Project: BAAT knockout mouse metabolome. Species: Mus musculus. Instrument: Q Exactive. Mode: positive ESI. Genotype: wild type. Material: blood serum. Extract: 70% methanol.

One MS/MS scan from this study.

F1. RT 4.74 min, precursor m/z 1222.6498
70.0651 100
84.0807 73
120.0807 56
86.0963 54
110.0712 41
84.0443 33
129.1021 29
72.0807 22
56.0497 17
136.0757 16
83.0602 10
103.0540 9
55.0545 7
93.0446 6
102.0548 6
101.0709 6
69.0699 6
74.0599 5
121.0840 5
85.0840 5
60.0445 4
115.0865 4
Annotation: Likely formula C29H42N6O8 ([2M+NH4]+, ion C58H88N13O16+). Another ion of the same compound would help confirm this.
Peak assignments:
- 55.0545: C4H7+
- 56.0497: C3H6N+
- 60.0445: C2H6NO+
- 69.0699: C5H9+
- 70.0651: C4H8N+
- 72.0807: C4H10N+
- 74.0599: C3H8NO+
- 83.0602: C4H7N2+
- 84.0443: C4H6NO+
- 84.0807: C5H10N+
- 86.0963: C5H12N+
- 93.0446: C5H5N2+
- 101.0709: C4H9N2O+
- 102.0548: C4H8NO2+
- 103.0540: C8H7+
- 110.0712: C5H8N3+
- 115.0865: C5H11N2O+
